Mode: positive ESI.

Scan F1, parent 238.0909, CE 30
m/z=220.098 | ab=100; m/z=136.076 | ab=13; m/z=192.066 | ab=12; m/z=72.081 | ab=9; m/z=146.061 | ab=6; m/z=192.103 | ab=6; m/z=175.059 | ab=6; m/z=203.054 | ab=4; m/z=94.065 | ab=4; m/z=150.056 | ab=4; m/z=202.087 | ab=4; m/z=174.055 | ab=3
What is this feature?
Best ion formula, uncertain: C11H13N2O4+. The selected precursor is its M+1 isotope peak.

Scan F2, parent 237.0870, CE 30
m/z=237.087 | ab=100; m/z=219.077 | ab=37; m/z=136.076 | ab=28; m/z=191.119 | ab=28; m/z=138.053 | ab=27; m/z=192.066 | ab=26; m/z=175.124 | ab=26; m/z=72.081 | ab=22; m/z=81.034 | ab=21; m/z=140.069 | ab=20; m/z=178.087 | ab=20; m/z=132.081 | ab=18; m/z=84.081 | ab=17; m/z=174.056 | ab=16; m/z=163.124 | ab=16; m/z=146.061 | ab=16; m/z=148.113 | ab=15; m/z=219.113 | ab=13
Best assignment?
Tentatively Formylkynurenine, NC(CC(=O)c1ccccc1NC=O)C(=O)O or a related isomer (C11H12N2O4, [M+H]+). This scan alone may not settle the call. Estimated probability 0.64.
Fragment ions: 81.034: C5H5O+; 84.081: C5H10N+; 132.081: C9H10N+; 136.076: C8H10NO+; 146.061: C9H8NO+ (loss of C2H5NO3); 174.056: C10H8NO2+ (loss of CH5NO2); 178.087: C10H12NO2+ (loss of CHNO2); 192.066: C10H10NO3+ (loss of CH3NO); 219.077: C11H11N2O3+ (loss of H2O); 237.087: C11H13N2O4+ precursor
Structure candidates for C11H12N2O4 [M+H]+, most likely first: Formylkynurenine, NC(CC(=O)c1ccccc1NC=O)C(=O)O: 0.19; other: 0.81

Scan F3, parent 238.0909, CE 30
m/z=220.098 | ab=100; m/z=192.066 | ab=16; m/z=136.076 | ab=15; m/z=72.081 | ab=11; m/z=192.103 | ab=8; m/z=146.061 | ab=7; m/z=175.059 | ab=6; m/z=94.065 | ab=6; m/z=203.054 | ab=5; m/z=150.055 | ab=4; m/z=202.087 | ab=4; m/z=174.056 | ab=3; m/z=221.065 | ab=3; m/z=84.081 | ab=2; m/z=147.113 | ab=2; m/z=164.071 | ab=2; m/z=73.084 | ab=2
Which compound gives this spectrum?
Best ion formula, uncertain: C11H13N2O4+. The selected precursor is its M+1 isotope peak.

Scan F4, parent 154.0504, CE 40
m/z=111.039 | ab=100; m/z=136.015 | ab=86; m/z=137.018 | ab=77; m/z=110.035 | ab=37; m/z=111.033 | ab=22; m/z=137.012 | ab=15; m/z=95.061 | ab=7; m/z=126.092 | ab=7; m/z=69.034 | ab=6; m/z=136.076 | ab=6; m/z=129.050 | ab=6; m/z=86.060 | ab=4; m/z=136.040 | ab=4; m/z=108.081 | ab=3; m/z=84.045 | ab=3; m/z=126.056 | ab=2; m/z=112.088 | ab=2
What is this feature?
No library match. No formula scored well. Small ions: 110.035 C4H4N3O+, 69.034 C4H5O+.

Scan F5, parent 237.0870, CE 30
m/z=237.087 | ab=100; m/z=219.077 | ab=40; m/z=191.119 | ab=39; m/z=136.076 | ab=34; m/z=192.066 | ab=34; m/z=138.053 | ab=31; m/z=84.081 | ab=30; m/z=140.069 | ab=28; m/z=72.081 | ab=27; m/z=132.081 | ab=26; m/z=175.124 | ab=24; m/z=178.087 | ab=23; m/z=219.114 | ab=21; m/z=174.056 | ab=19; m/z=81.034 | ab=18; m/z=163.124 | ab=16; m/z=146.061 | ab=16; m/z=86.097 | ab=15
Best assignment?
Tentatively Formylkynurenine, NC(CC(=O)c1ccccc1NC=O)C(=O)O or a related isomer (C11H12N2O4, [M+H]+). Estimated probability 0.67.
Fragment ions: 81.034: C5H5O+; 84.081: C5H10N+; 132.081: C9H10N+; 136.076: C8H10NO+; 146.061: C9H8NO+ (loss of C2H5NO3); 174.056: C10H8NO2+ (loss of CH5NO2); 178.087: C10H12NO2+ (loss of CHNO2); 192.066: C10H10NO3+ (loss of CH3NO); 219.077: C11H11N2O3+ (loss of H2O); 237.087: C11H13N2O4+ precursor
Structure candidates for C11H12N2O4 [M+H]+, most likely first: Formylkynurenine, NC(CC(=O)c1ccccc1NC=O)C(=O)O: 0.22; other: 0.78

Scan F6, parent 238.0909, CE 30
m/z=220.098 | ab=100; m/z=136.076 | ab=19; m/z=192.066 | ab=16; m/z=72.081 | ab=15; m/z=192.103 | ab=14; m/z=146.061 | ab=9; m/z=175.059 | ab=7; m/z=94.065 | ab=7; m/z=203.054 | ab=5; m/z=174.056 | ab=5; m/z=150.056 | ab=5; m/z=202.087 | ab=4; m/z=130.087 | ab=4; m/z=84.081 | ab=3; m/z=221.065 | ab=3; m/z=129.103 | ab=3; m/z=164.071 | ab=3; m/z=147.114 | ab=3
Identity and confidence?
Best ion formula, uncertain: C11H13N2O4+. The selected precursor is its M+1 isotope peak.

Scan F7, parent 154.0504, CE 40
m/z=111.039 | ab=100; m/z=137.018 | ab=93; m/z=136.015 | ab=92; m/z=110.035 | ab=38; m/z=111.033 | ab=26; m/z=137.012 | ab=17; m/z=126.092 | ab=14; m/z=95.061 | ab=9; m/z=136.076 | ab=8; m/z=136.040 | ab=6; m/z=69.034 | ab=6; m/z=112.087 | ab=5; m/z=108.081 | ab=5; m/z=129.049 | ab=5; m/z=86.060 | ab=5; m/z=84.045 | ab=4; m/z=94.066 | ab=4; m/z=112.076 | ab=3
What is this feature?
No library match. No formula scored well. Small ions: 110.035 C4H4N3O+, 69.034 C4H5O+.

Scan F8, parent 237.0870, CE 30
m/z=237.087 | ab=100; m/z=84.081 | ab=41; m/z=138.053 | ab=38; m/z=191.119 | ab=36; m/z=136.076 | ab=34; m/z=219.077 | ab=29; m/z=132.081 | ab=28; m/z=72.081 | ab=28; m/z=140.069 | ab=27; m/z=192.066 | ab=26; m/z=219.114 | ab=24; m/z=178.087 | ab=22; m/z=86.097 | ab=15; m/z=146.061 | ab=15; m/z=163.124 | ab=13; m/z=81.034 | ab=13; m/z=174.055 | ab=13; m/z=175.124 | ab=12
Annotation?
Tentatively Formylkynurenine, NC(CC(=O)c1ccccc1NC=O)C(=O)O or a related isomer (C11H12N2O4, [M+H]+). This scan alone may not settle the call. Estimated probability 0.64.
Fragment ions: 81.034: C5H5O+; 84.081: C5H10N+; 132.081: C9H10N+; 136.076: C8H10NO+; 146.061: C9H8NO+ (loss of C2H5NO3); 174.055: C10H8NO2+ (loss of CH5NO2); 178.087: C10H12NO2+ (loss of CHNO2); 192.066: C10H10NO3+ (loss of CH3NO); 219.077: C11H11N2O3+ (loss of H2O); 237.087: C11H13N2O4+ precursor
Structure candidates for C11H12N2O4 [M+H]+, most likely first: Formylkynurenine, NC(CC(=O)c1ccccc1NC=O)C(=O)O: 0.19; other: 0.81

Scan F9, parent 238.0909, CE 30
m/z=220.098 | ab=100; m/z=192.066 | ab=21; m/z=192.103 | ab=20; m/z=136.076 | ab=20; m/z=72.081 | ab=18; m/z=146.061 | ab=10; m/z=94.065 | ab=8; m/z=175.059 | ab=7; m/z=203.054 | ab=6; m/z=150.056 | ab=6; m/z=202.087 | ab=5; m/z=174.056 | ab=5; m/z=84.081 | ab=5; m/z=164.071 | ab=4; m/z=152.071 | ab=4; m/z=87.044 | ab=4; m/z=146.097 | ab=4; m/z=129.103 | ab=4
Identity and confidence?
Best ion formula, uncertain: C11H13N2O4+. The selected precursor is its M+1 isotope peak.

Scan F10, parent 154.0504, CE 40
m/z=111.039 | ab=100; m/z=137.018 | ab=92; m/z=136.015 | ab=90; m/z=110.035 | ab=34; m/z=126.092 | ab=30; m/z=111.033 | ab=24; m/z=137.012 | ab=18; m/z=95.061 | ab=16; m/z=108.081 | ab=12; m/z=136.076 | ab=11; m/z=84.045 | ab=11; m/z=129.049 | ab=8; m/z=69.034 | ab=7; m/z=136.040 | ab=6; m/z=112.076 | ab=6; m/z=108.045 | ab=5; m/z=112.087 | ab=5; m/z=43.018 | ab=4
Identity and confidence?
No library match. No formula scored well. Small ions: 110.035 C4H4N3O+, 108.045 C6H6NO+, 84.045 C4H6NO+, 69.034 C4H5O+.

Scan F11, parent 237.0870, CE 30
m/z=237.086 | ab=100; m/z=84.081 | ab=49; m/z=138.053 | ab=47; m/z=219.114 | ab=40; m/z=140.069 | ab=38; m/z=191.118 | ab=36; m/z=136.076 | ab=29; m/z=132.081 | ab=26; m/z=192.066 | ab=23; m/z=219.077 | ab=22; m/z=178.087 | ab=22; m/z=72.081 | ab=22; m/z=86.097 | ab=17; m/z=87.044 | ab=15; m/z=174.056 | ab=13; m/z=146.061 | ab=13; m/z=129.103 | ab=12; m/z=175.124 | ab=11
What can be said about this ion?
Best ion formula, uncertain: C11H13N2O4+. This scan alone may not settle the call.

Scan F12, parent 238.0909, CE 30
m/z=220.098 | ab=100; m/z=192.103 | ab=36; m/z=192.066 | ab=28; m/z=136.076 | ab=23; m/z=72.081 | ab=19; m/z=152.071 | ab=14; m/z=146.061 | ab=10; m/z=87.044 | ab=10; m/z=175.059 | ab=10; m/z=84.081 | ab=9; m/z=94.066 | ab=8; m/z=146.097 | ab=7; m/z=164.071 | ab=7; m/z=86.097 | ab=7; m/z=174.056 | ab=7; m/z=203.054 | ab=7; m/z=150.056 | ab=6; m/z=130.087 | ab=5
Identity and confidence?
Best ion formula, uncertain: C11H13N2O4+. The selected precursor is its M+1 isotope peak.

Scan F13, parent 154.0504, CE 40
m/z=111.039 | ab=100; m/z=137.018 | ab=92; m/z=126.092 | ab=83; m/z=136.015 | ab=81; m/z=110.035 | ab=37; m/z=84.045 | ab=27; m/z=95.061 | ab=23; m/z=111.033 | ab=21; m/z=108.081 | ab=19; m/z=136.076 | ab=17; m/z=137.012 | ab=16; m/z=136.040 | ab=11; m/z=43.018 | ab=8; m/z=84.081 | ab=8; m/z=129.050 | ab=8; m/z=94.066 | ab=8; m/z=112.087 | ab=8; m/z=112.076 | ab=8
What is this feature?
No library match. No formula scored well. Losses from the precursor: H2O to 136.040. Small ions: 136.040 C7H6NO2+, 110.035 C4H4N3O+, 94.066 C6H8N+, 84.045 C4H6NO+, 43.018 C2H3O+.

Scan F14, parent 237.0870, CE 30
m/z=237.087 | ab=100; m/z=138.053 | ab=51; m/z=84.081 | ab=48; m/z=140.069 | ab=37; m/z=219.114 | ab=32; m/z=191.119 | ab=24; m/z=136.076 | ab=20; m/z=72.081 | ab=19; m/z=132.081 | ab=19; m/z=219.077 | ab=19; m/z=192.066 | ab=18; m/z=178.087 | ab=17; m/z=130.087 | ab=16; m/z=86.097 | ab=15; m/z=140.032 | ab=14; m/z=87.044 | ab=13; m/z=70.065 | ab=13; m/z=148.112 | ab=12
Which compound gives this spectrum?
Best ion formula, uncertain: C11H13N2O4+. This scan alone may not settle the call.

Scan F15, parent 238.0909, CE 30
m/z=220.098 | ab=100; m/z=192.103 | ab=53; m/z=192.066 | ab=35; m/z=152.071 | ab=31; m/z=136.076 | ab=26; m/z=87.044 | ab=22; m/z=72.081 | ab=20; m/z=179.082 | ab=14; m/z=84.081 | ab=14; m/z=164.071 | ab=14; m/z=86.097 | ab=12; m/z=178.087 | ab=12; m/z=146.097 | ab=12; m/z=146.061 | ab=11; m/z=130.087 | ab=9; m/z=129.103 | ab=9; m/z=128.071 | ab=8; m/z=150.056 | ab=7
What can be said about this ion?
Best ion formula, uncertain: C11H13N2O4+. The selected precursor is its M+1 isotope peak. Estimated probability 0.77.

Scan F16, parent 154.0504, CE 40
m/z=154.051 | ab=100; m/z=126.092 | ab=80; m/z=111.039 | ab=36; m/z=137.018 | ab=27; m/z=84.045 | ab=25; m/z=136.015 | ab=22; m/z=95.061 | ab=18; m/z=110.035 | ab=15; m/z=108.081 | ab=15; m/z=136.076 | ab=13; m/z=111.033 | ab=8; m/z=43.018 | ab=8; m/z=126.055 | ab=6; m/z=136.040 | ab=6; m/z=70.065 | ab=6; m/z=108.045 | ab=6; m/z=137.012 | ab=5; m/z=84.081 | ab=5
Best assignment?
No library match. No formula scored well. Small ions: 126.055 C6H8NO2+, 110.035 C4H4N3O+, 108.045 C6H6NO+, 84.045 C4H6NO+, 43.018 C2H3O+.

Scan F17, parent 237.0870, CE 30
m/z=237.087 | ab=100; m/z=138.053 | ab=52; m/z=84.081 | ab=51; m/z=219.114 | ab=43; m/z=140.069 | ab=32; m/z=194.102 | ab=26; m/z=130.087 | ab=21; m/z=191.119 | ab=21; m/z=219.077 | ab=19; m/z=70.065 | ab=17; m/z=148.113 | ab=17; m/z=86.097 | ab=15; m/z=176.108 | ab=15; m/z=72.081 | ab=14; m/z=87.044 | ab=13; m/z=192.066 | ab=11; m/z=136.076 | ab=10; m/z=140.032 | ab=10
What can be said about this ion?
Best ion formula, uncertain: C11H13N2O4+. This scan alone may not settle the call.

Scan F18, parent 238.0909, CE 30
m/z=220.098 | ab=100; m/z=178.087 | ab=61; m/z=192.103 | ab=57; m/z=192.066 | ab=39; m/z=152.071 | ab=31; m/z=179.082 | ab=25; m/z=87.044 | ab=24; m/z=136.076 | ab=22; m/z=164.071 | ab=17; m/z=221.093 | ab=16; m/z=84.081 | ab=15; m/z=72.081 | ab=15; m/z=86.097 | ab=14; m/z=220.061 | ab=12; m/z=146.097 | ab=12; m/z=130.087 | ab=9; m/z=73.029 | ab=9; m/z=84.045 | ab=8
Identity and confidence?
Best ion formula, uncertain: C11H13N2O4+. The selected precursor is its M+1 isotope peak. Estimated probability 0.75.

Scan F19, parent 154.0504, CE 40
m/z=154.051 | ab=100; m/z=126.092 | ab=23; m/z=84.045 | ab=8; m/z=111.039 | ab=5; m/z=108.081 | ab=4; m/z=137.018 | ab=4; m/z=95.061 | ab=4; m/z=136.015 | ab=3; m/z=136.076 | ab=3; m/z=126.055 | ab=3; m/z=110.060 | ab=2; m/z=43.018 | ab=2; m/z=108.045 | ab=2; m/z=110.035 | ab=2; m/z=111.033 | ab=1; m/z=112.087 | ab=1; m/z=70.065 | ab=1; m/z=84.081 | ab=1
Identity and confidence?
Ion C7H8NO3+, likely [M+H]+ of C7H7NO3; structure open.

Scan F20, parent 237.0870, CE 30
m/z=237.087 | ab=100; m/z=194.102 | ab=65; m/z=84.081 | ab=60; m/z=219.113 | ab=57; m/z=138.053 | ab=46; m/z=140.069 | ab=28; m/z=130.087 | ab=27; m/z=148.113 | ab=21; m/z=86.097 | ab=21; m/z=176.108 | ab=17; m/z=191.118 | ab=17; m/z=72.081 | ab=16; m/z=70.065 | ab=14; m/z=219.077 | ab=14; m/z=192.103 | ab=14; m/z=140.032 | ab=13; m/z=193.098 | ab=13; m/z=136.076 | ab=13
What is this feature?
Best ion formula, uncertain: C11H13N2O4+. This scan alone may not settle the call.

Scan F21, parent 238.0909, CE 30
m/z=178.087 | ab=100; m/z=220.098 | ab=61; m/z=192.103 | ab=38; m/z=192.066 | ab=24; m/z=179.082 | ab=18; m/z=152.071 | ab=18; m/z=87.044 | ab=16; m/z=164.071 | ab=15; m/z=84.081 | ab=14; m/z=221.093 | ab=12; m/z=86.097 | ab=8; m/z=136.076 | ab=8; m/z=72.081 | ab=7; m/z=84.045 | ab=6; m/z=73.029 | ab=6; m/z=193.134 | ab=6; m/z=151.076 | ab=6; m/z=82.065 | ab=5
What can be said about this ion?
Tentatively Formylkynurenine, NC(CC(=O)c1ccccc1NC=O)C(=O)O or a related isomer (C11H12N2O4, [M+H]+). The selected precursor is its M+1 isotope peak. Estimated probability 0.56.

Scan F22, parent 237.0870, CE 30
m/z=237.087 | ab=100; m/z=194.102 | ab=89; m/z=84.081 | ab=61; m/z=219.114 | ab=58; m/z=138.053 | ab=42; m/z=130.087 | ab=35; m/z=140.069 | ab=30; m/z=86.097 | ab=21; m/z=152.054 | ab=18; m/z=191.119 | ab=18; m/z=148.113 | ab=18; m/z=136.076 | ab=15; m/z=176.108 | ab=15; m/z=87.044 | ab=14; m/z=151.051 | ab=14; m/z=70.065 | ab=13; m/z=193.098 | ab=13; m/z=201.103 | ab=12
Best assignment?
Best ion formula, uncertain: C11H13N2O4+. This scan alone may not settle the call.

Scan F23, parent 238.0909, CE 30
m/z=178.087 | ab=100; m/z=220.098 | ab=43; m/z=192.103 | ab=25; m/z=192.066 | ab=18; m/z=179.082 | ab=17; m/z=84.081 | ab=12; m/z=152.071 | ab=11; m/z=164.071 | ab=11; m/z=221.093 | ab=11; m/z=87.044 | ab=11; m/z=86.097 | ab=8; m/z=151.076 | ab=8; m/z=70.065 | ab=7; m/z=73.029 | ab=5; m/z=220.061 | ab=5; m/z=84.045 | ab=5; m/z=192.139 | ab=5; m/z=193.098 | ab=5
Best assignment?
Best ion formula, uncertain: C11H13N2O4+. The selected precursor is its M+1 isotope peak. Estimated probability 0.76.

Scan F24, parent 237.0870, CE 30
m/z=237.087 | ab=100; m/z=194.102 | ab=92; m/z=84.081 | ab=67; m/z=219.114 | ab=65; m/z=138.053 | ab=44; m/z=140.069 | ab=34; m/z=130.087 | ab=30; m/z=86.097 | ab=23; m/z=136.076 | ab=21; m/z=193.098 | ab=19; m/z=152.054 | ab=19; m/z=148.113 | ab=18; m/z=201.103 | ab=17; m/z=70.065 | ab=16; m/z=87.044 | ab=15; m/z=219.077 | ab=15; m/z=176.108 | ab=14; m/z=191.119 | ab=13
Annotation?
Best ion formula, uncertain: C11H13N2O4+. This scan alone may not settle the call.

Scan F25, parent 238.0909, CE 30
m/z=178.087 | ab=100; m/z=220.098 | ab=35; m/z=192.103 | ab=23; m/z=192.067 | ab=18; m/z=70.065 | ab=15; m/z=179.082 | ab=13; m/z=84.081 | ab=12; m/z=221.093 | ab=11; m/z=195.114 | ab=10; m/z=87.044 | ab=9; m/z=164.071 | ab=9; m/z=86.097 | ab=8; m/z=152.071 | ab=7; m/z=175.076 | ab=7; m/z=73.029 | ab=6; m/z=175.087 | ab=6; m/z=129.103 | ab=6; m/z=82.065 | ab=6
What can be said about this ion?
Best ion formula, uncertain: C11H13N2O4+. The selected precursor is its M+1 isotope peak. Estimated probability 0.76.

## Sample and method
Mass spectrometer: Thermo Orbitrap Exploris 480
Clinical group: ME/CFS patient
Material: feces
Extract: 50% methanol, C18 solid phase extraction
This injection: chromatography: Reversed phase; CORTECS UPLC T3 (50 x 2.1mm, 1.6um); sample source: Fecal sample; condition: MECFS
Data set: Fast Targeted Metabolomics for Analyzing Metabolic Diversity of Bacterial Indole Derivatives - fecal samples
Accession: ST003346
